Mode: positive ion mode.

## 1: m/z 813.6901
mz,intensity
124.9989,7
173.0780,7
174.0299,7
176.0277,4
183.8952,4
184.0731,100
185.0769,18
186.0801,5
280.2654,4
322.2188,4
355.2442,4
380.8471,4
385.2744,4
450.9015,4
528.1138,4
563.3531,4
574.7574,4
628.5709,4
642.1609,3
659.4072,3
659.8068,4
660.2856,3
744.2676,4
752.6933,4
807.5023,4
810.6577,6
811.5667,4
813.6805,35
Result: C47H94N2O6P+; most likely C47H93N2O6P as [M+H]+. No structure assigned. Confidence 0.75. Retention time: 8.6 min.
Fragment ions: 174.0299 = C6H9NO3P+; 184.0731 = C5H15NO4P+; 322.2188 = C22H28NO+; 813.6805 = C47H94N2O6P+ (precursor)

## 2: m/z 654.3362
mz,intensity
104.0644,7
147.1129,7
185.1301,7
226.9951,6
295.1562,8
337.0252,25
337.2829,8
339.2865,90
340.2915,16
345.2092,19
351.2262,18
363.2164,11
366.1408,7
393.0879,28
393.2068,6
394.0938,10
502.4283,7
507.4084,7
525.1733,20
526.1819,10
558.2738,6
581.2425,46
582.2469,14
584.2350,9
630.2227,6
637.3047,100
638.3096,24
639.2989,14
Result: Best ion formula, uncertain: C33H54NO8P2+. The call may need more than this one scan. Confidence 0.53. Retention time: 8.6 min.
Possible structures for C33H50O8P2 [M+NH4]+ (probability): 0.25 CC(C)(C)c1ccc(OP2(=O)OCC3(CO2)COP(=O)(Oc2ccc(C(C)(C)C)cc2C(C)(C)C)OC3)c(C(C)(C)C)c1; 0.75 something else
Fragment ions: 339.2865 = C21H39O3+; 363.2164 = C21H31O5+; 393.0879 = C15H23O8P2+; 558.2738 = C27H46NO7P2+ loss of C6H8O; 581.2425 = C29H43O8P2+ loss of C4H11N; 637.3047 = C33H51O8P2+ loss of NH3

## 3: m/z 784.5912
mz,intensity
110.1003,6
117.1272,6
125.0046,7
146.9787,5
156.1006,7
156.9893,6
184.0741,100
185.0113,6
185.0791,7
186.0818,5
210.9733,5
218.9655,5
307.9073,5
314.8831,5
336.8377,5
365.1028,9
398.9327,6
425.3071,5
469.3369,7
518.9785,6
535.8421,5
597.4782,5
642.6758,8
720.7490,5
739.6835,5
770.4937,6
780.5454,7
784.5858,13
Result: C44H83NO8P+; most likely C44H82NO8P as [M+H]+. No structure assigned. Confidence 0.83. Retention time: 8.8 min.
Fragment ions: 117.1272 = C7H17O+; 156.1006 = C8H14NO2+; 156.9893 = C2H6O6P+; 784.5858 = C44H83NO8P+ (precursor)

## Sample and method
Species named by the depositors: Homo sapiens
Instrument: maXis
Preparation in this study: Samples extracted with ethyl acetate or methanol; analysed by LC-MS/MS on a maXis qTOF instrument.
Clinical group: cystic fibrosis
Extract: ethyl acetate
Dataset: Lung cysticFibrosis tandemMS
